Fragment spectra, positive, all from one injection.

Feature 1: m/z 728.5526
392.252 100 C19H39NO5P+
337.245 22
364.252 18
710.569 17
390.258 14
365.268 7 C22H37O4+
339.213 3
393.259 3
587.590 1
Annotation: Ion C41H79NO7P+, likely [M+H]+ of C41H78NO7P; structure open. Likely class: Glycerophospholipids. A better scan would help confirm this. Retention 58.5 min.

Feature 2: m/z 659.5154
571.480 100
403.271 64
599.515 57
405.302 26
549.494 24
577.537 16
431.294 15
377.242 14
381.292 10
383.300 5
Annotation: The ion is C39H72NaO6+. A better scan would help confirm this. Retention 62.5 min.

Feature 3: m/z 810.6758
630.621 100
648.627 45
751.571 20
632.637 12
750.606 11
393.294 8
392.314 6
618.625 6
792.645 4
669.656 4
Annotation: Tentative composition C48H92NO8+. Retention 62.3 min.

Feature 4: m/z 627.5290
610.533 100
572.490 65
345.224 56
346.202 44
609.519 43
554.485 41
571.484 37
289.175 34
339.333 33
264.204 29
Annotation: Tentative composition C41H71O4+. Retention 59.8 min.

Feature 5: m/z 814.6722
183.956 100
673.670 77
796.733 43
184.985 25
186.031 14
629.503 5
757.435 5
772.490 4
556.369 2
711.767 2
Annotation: Tentative composition C47H92NO9+. A better scan would help confirm this. Some main peaks are unassigned, so the spectrum may be mixed. Retention 58.5 min.

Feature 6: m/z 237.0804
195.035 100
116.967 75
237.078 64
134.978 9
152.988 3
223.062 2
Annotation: Probably not a sample metabolite as such: calcium adduct ion, CaC8H21O3S+. Retention 62.0 min.

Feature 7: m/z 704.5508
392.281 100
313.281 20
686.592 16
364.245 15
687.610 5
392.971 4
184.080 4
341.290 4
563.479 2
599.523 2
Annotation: The ion is C39H79NO7P+. A better scan would help confirm this. Retention 60.0 min.

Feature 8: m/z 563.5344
307.297 100 C21H39O+
289.271 58 C17H37O3+
135.072 14
149.089 14
163.123 13
297.257 12 C22H33+
123.070 10
191.220 8
233.137 8
281.323 8
Annotation: Tentative composition C37H71O3+. Retention 62.9 min.

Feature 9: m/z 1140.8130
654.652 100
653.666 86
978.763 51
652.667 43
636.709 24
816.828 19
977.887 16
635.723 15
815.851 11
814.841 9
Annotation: Tentative composition C60H116NO18+. What was isolated is the M+2 isotope of that ion. Retention 61.8 min.

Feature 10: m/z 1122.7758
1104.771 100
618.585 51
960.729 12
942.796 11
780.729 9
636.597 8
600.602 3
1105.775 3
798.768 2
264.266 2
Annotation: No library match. Formula: undetermined. Losses from the precursor: H2O to 1104.771, C6H10O5 to 960.729. Retention 59.8 min.

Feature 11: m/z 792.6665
264.267 100 C18H34N+
252.267 11 C17H34N+
282.277 11 C18H36NO+
184.072 10 C9H12O4+•
614.620 5 C42H80NO+ (C6H10O6 lost)
612.604 3
630.615 3
266.283 1
600.604 1
185.076 1
Annotation: Probably HexCer 42:2;O2, C48H91NO8, as [M+H-H2O]+. Retention 60.7 min.

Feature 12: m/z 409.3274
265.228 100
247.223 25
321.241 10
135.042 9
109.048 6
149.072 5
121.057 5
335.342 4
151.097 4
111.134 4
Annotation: The ion is C25H45O4+. A better scan would help confirm this. Some main peaks are unassigned, so the spectrum may be mixed. Retention 62.8 min.

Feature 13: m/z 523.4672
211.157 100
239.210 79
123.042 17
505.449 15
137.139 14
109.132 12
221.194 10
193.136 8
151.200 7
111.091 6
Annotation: The ion is C33H63O4+. A better scan would help confirm this. Retention 62.2 min.

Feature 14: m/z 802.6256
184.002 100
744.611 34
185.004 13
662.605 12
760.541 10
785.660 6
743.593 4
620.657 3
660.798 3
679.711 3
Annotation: Tentative composition C45H89NO8P+. Retention 61.4 min.

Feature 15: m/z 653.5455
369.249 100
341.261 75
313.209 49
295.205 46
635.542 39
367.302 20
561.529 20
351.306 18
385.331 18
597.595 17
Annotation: Tentative composition C43H73O4+. A better scan would help confirm this. Retention 61.3 min.

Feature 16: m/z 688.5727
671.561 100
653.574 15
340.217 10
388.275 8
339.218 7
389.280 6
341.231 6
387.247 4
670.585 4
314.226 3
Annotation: Tentative composition C43H76NO5+. What was isolated is the M+2 isotope of that ion. Retention 58.8 min.

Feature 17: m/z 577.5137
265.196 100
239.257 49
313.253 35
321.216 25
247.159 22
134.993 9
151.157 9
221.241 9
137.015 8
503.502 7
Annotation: The ion is C37H69O4+. A better scan would help confirm this. Retention 62.6 min.

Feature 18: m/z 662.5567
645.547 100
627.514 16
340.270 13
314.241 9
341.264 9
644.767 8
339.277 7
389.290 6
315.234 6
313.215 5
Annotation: Tentative composition C41H74NO5+. What was isolated is the M+2 isotope of that ion. Retention 58.5 min.

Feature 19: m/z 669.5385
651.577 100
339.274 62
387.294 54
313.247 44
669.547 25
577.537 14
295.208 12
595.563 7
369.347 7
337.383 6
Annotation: The ion is C43H73O5+. A better scan would help confirm this. Some main peaks are unassigned, so the spectrum may be mixed. Retention 58.7 min.

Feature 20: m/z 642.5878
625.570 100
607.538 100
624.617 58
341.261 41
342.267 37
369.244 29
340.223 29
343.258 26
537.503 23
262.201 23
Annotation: Tentative composition C39H78NO5+. What was isolated is the M+2 isotope of that ion. Retention 62.9 min.

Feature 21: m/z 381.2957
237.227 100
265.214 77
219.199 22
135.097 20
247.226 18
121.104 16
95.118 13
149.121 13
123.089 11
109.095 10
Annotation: The ion is C23H41O4+. A better scan would help confirm this. Some main peaks are unassigned, so the spectrum may be mixed. Retention 62.5 min.

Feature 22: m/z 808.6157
392.246 100
417.313 48 C30H41O+
790.591 15
667.591 10
392.855 6
294.273 4
749.553 2
418.213 2
540.435 2
420.319 1
Annotation: Ion C47H87NO7P+, likely [M+H]+ of C47H86NO7P; structure open. Likely class: Glycerophospholipids. A better scan would help confirm this. Retention 62.2 min.

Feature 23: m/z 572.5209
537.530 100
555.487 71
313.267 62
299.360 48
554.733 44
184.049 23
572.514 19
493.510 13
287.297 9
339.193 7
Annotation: Tentative composition C34H70NO5+. Some main peaks are unassigned, so the spectrum may be mixed. Retention 58.9 min.

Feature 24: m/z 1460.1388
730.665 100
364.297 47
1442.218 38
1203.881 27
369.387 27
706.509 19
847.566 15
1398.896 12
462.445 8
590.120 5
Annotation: Tentative composition C82H161N2O14P2+. This ion alone may not settle the call. Some main peaks are unassigned, so the spectrum may be mixed. Retention 60.2 min.

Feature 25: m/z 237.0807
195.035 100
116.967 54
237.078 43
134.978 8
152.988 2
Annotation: Probably not a sample metabolite as such: calcium adduct ion, CaC8H21O3S+. Retention 59.7 min.

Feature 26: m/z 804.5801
420.280 100
385.267 31
786.556 14
760.534 11 C45H77O7P+•
761.537 6
663.564 4
183.991 4
420.970 4
322.315 2
662.576 2
Annotation: The ion is C47H83NO7P+. Likely class: Glycerophospholipids. A better scan would help confirm this. Retention 60.0 min.

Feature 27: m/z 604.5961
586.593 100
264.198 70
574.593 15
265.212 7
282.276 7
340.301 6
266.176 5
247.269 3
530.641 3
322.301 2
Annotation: The ion is C40H78NO2+. A better scan would help confirm this. Retention 60.8 min.

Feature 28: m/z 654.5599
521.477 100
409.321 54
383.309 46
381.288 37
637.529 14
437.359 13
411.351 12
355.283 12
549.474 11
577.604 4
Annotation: Tentative composition C39H76NO6+. Retention 62.3 min.

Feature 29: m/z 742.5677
365.303 100 C23H41O3+
184.072 65 C5H15NO4P+
353.303 25 C22H41O3+
683.493 21
378.275 18 C19H41NO4P+
379.318 16 C24H43O3+
337.272 14 C21H37O3+
339.287 9 C21H39O3+
537.522 7 C35H69O3+
742.563 6 C42H81NO7P+ (precursor)
Annotation: Tentative composition C42H81NO7P+. Retention 59.5 min.

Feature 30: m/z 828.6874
687.660 100 C46H87O3+ (C2H7NO6 lost)
184.026 51
686.860 18
769.678 11
810.648 9
685.569 8
688.509 5
798.859 4
645.662 3
785.672 3
Annotation: Tentative composition C48H94NO9+. This ion alone may not settle the call. Retention 62.3 min.

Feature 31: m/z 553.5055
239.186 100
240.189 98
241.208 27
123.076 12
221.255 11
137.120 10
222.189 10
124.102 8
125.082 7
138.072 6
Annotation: Tentative composition C35H67O4+. What was isolated is the M+2 isotope of that ion. Retention 60.2 min.

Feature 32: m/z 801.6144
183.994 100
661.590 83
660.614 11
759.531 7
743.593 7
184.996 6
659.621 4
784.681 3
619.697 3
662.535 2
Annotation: Tentative composition C45H87NO8P+. Retention 61.6 min.

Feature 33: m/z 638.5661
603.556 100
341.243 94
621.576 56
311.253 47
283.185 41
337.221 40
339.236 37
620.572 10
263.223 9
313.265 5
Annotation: Tentative composition C39H76NO5+. Some main peaks are unassigned, so the spectrum may be mixed. Retention 61.8 min.

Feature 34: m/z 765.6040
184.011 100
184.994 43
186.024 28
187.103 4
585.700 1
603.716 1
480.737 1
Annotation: Tentative composition C41H86N2O8P+. Retention 58.1 min.

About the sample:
Sample origin: Mus musculus
Preparation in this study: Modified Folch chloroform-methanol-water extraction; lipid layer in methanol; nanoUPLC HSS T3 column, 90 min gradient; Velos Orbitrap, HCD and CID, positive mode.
Strain: C57BL/6J
Material: lung
Method: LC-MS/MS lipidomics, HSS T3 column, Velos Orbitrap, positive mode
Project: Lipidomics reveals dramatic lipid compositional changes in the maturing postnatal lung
